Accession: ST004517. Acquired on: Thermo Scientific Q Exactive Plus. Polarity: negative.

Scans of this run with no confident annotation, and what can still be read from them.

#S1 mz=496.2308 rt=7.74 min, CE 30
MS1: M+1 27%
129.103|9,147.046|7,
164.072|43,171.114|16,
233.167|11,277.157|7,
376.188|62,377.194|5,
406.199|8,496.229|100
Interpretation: No confident formula. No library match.

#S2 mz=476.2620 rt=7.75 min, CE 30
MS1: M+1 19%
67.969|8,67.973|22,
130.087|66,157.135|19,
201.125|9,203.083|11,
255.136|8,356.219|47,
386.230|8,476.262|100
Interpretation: No confident formula. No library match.

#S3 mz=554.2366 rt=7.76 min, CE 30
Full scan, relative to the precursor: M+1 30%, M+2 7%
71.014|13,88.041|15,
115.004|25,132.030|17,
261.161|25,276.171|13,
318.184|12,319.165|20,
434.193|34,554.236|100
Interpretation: Candidate ion formulas, none certain: C25H36N3O11-, score 0.16. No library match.

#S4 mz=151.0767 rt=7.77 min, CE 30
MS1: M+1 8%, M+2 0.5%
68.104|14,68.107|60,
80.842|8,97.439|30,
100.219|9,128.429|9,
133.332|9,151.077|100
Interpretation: Composition C9H11O2-; not identified further. May be an in-source fragment. Some main peaks are unassigned, so the spectrum may be mixed.

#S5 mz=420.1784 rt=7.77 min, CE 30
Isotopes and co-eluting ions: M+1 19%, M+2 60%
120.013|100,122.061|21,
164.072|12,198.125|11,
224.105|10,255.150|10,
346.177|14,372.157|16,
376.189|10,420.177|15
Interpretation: Mass differences fit CO2 to 376.189, C2H2O3 to 346.177. No confident formula. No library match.

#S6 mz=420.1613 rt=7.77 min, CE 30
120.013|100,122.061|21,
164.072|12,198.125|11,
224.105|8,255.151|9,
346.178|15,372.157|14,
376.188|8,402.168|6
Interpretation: No confident formula. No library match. The spectrum may be mixed.

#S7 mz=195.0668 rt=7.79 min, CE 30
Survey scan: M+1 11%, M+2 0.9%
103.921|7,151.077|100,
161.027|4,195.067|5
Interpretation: Ion C10H11O4-, likely [M-H]- of C10H12O4; structure open. Estimated probability 0.71.
Candidates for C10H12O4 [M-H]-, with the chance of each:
2-(3,5-dimethoxyphenyl)acetic acid, COc1cc(CC(=O)O)cc(OC)c1: 7%
2,3-dihydroxy-p-cumic acid, CC(C)c1ccc(C(=O)O)c(O)c1O: 4%
not listed: 89%
Fragment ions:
151.077: C9H11O2- (loss of CO2)
195.067: C10H11O4- (precursor)

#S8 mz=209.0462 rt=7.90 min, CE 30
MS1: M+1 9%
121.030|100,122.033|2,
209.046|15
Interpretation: Ion C10H9O5-, likely [M-H]- of C10H10O5; structure open. Estimated probability 0.77.
Fragment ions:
121.030: C7H5O2- (loss of C3H4O3)
209.046: C10H9O5- (precursor)

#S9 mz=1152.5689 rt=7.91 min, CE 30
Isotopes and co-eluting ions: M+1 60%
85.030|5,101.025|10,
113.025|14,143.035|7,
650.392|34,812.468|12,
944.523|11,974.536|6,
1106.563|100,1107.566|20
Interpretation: Mass differences fit CH2O2 to 1106.563. No confident formula. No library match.

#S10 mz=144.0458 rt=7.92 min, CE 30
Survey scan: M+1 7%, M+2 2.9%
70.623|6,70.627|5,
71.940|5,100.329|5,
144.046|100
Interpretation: Tentative composition C9H6NO-. This scan alone may not settle the call.

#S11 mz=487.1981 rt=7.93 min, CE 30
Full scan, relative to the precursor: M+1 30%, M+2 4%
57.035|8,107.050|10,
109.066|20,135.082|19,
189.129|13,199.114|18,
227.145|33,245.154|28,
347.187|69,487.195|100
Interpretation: Tentative composition C26H31O9-. Estimated probability 0.51.
Fragment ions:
57.035: C3H5O-
107.050: C7H7O-
109.066: C7H9O-
135.082: C9H11O-
189.129: C13H17O-
199.114: C14H15O-
227.145: C16H19O-
245.154: C16H21O2-
347.187: C20H27O5- (loss of C6H4O4)
487.195: C26H31O9- (precursor)

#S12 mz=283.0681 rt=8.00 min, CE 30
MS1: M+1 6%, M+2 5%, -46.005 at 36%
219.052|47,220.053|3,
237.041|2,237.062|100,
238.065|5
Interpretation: Mass differences fit CH2O2 to 237.062, CH2O2 + H2O to 219.052. Candidate ion formulas, none certain: C9H15O10-, score 0.22; C10H11N4O6-, score 0.09. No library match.

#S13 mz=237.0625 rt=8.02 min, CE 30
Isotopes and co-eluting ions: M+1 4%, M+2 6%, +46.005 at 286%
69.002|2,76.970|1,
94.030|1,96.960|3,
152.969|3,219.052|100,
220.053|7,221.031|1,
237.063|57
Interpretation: Mass differences fit H2O to 219.052. Candidate ion formulas, none certain: C9H17O3S2-, score 0.20; C9H9N4O4-, score 0.14. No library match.

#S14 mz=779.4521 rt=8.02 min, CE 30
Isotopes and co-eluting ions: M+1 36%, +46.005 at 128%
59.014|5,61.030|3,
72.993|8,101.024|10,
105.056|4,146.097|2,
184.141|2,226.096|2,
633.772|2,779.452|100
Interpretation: No confident formula. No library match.

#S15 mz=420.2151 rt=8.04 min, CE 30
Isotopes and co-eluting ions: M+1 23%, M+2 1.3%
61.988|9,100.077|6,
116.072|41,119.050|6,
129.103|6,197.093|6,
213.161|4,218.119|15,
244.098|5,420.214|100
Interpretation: Tentative composition C21H30N3O6-. Estimated probability 0.51.
Fragment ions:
100.077: C5H10NO-
116.072: C5H10NO2-
119.050: C8H7O-
129.103: C6H13N2O-
197.093: C9H13N2O3-
213.161: C11H21N2O2-
218.119: C13H16NO2-
244.098: C14H14NO3- (loss of C7H16N2O3)
420.214: C21H30N3O6- (precursor)

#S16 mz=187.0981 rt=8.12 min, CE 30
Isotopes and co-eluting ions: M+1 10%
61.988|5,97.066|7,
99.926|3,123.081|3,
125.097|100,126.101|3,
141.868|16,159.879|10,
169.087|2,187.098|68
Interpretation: Tentative composition C9H15O4-. The call may need more than this one scan. Estimated probability 0.60.
Candidates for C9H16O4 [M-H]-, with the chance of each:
Azelaic acid, O=C(O)CCCCCCCC(=O)O: 16%
not listed: 84%
Fragment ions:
97.066: C6H9O- (loss of C3H6O3)
125.097: C8H13O- (loss of CH2O3)
187.098: C9H15O4- (precursor)

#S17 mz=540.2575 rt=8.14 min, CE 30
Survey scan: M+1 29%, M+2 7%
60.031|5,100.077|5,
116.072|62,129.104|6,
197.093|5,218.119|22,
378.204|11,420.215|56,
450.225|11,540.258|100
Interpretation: Mass differences fit C6H10O5 to 378.204. Candidate ion formulas, none certain: C25H38N3O10-, score 0.09. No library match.

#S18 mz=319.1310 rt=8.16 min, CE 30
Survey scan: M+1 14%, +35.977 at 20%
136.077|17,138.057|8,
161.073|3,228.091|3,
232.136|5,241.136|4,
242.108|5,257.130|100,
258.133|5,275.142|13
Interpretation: Ion C16H19N2O5-, likely [M-H]- of C16H20N2O5; structure open. Estimated probability 0.72.
Fragment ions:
136.077: C8H10NO- (loss of C8H9NO4)
138.057: C7H8NO2- (loss of C9H11NO3)
257.130: C15H17N2O2- (loss of CH2O3)

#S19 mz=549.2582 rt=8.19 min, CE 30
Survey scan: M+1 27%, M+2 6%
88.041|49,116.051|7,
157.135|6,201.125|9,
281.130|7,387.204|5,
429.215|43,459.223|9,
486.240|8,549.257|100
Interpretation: Mass differences fit C6H10O5 to 387.204. No confident formula. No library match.

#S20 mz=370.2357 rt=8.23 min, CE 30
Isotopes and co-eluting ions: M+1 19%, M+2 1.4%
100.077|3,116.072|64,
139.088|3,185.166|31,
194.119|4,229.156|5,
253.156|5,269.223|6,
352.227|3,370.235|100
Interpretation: Tentative composition C18H32N3O5-. Estimated probability 0.51.
Fragment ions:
100.077: C5H10NO-
116.072: C5H10NO2-
139.088: C7H11N2O-
185.166: C10H21N2O- (loss of C8H11NO4)
194.119: C11H16NO2- (loss of C7H16N2O3)
229.156: C11H21N2O3- (loss of C7H11NO2)
253.156: C13H21N2O3- (loss of C5H11NO2)
269.223: C15H29N2O2- (loss of C3H3NO3)
370.235: C18H32N3O5- (precursor)

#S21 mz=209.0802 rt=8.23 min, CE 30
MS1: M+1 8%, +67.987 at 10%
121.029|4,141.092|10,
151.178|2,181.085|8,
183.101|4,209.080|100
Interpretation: Tentative composition C9H14NaO4-. This ion alone may not settle the call. Estimated probability 0.64.
Fragment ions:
121.029: C7H5O2- (loss of C2H9NaO2)
141.092: C8H13O2- (loss of CHNaO2)
181.085: C8H14NaO3- (loss of CO)
209.080: C9H14NaO4- (precursor)

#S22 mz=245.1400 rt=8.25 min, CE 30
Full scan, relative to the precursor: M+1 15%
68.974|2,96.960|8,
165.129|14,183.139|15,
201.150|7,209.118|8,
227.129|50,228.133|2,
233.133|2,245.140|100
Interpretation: Tentatively 5-hydroxydodecanedioic acid, O=C(O)CCCCCCC(O)CCCC(=O)O or a related isomer (C12H22O5, [M-H]-). Estimated probability 0.51.
Candidates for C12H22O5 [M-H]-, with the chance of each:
5-hydroxydodecanedioic acid, O=C(O)CCCCCCC(O)CCCC(=O)O: 20%
6-hydroxydodecanedioic acid, O=C(O)CCCCCC(O)CCCCC(=O)O: 16%
4-hydroxydodecanedioic acid, O=C(O)CCCCCCCC(O)CCC(=O)O (in silico): 6%
not listed: 58%
Fragment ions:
165.129: C11H17O- (loss of CH4O4)
183.139: C11H19O2- (loss of CH2O3)
201.150: C11H21O3- (loss of CO2)
209.118: C12H17O3- (loss of 2 H2O)
227.129: C12H19O4- (loss of H2O)
245.140: C12H21O5- (precursor)

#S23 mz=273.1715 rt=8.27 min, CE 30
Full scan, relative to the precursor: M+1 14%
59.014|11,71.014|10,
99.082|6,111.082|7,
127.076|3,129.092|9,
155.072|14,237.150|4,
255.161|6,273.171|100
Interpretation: Tentatively the lipid FA 14:1;O3 (C14H26O5, [M-H]-). Estimated probability 0.62.
Fragment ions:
59.014: C2H3O2-
71.014: C3H3O2-
99.082: C6H11O- (loss of C8H14O4)
111.082: C7H11O- (loss of C7H14O4)
127.076: C7H11O2- (loss of C7H14O3)
129.092: C7H13O2- (loss of C7H12O3)
155.072: C8H11O3- (loss of C6H14O2)
237.150: C14H21O3- (loss of 2 H2O)
273.171: C14H25O5- (precursor)

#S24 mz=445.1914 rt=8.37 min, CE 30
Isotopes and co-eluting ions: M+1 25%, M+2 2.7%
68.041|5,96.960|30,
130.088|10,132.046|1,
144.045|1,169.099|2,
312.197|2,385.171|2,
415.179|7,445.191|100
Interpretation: Candidate ion formulas, none certain: C22H29N4O4S-, score 0.50. The first would be C22H30N4O4S as [M-H]-. Assuming C22H29N4O4S-: fragments: 385.171 C20H25N4O2S-, 312.197 C20H26NO2-, 169.099 C8H13N2O2-, 144.045 C9H6NO-, 132.046 C8H6NO-, 130.088 C6H12NO2-, 96.960 HO4S-. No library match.

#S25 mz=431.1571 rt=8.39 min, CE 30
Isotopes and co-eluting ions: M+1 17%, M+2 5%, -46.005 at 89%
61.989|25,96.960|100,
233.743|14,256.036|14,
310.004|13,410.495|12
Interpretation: Tentative composition C19H27O11-. This ion alone may not settle the call.

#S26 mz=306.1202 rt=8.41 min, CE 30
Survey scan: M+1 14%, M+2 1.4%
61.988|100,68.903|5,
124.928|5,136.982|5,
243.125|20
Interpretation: Candidate ion formulas, none certain: C12H20NO8-, score 0.28. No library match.

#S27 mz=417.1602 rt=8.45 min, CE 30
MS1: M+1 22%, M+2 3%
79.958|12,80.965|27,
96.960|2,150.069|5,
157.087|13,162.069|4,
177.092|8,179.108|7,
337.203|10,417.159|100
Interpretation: Ion C19H29O8S-, likely [M-H]- of C19H30O8S; structure open. Estimated probability 0.89.
Fragment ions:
80.965: HO3S-
96.960: HO4S-
150.069: C9H10O2-•
157.087: C8H13O3-
162.069: C10H10O2-•
177.092: C11H13O2-
179.108: C11H15O2-
337.203: C19H29O5- (loss of SO3)
417.159: C19H29O8S- (precursor)

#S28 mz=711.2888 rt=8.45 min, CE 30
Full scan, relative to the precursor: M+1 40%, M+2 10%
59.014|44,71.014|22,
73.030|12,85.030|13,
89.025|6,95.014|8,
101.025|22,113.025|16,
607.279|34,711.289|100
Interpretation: Candidate ion formulas, none certain: C35H43N4O12-, score 0.18. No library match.

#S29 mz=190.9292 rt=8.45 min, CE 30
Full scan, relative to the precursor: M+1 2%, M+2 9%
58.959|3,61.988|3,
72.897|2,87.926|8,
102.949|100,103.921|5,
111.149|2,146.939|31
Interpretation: Likely inorganic or metal-containing ion. Estimated probability 0.80.

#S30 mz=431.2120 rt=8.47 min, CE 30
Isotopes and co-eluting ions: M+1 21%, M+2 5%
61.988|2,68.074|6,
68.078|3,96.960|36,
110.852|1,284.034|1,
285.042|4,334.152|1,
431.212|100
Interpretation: Tentative composition C21H35O7S-. This scan alone may not settle the call. Estimated probability 0.70.
Fragment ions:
96.960: HO4S-
431.212: C21H35O7S- (precursor)
